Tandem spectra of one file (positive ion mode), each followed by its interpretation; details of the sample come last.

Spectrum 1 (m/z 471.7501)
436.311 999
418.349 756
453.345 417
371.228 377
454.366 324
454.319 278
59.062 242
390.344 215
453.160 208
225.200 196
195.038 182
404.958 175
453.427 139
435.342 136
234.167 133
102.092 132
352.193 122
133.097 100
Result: By mass alone: 133.097 C5H13N2O2+, 59.062 C2H7N2+. Retention 0.7 min.

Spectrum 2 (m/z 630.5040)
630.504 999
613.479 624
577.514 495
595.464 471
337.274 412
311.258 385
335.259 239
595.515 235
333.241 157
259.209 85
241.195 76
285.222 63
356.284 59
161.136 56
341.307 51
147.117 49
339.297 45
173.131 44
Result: Neutral losses: NH3 to 613.479. Retention 6.7 min.

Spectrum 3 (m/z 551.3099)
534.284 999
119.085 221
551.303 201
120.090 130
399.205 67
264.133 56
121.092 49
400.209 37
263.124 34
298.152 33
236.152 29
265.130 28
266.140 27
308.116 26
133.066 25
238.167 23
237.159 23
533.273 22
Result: Candidate ion formulas, none certain: C32H43N2O6+ 0.36. Retention 2.2 min.

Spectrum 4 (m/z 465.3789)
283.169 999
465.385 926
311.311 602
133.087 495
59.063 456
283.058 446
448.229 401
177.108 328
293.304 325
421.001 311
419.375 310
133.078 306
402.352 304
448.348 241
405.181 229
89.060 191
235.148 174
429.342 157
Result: Best ion formula, uncertain: C25H53O7+. Another ion of the same compound would help confirm this. Retention 2.1 min.

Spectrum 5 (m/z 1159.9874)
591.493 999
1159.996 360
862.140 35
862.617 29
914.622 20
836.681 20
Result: Best ion formula, uncertain: C70H136NaO10+. Another ion of the same compound would help confirm this. Much of the strong signal is not assigned to this ion. Retention 8.1 min.

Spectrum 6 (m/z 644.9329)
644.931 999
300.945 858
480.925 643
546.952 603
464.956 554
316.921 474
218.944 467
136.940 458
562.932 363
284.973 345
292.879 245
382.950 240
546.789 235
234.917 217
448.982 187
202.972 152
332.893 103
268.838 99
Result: Likely inorganic or metal-containing ion. Retention 0.4 min.

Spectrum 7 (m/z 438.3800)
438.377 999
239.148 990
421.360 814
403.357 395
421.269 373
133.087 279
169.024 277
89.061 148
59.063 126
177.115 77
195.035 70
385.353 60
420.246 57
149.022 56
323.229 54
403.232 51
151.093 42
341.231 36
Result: Best ion formula, uncertain: C23H52NO6+. A better scan would help confirm this. Retention 3.6 min.

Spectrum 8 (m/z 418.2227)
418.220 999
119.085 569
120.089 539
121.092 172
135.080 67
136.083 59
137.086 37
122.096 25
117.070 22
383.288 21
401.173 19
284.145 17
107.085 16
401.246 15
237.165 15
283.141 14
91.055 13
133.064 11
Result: Best ion formula, uncertain: C23H32NO6+. This spectrum alone may not be enough to confirm it. Retention 0.8 min.

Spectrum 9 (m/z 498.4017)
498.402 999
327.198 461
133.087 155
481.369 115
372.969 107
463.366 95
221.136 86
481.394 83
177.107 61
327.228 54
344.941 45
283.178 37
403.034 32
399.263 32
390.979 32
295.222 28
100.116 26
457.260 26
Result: Ion formula C25H56NO8+; adduct and structure open. A better scan would help confirm this. Retention 1.4 min.

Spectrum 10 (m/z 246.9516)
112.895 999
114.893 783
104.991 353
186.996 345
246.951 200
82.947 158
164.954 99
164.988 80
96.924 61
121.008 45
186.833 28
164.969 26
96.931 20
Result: Likely inorganic or metal-containing ion. Retention 0.4 min.

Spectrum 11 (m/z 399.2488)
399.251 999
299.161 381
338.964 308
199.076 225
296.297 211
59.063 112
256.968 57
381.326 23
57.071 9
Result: [M+H]+ of C18H39O7P; probably Tri(butoxyethyl)phosphate, CCCCOCCOP(=O)(OCCOCCCC)OCCOCCCC or a near isomer. Retention 5.2 min.

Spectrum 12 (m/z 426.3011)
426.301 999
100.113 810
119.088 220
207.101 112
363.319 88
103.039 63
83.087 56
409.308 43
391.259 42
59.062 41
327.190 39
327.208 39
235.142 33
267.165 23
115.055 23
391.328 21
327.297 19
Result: By mass alone: 103.039 C4H7O3+, 100.113 C6H14N+, 83.087 C6H11+. Retention 1.6 min.

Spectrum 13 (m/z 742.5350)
742.542 999 (C41H77NO8P+ (precursor))
184.073 133 (C5H15NO4P+)
683.480 111
559.491 58
740.130 12
601.502 11
682.462 9
558.487 6
689.571 6
Result: Best ion formula, uncertain: C41H77NO8P+. Class: Glycerophospholipids. Retention 5.7 min.

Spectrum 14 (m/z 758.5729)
758.569 999 (C42H81NO8P+ (precursor))
184.074 221 (C5H15NO4P+)
59.062 44
756.107 18
429.084 12
756.175 12
698.415 11
696.381 11
698.495 9
341.023 8
Result: Ion C42H81NO8P+, likely [M+H]+ of C42H80NO8P; structure open. A better scan would help confirm this. Retention 4.2 min.

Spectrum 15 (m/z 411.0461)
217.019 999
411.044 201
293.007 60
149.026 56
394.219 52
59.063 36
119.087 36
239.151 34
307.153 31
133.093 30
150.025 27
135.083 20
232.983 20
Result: Candidate ion formulas, none certain: C16H20BrN4O2S+ 0.22; C16H15N2O9S+ 0.11. Retention 1.6 min.

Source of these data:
Organism or sample type: Homo sapiens
This injection: clinical group: bipolar disorder (type I); method: positive mode QTOF; material: fasted plasma
Data set: Metabolomics Workbench ST000664 - GNPS - Nutritional Psychiatric Illness Studies
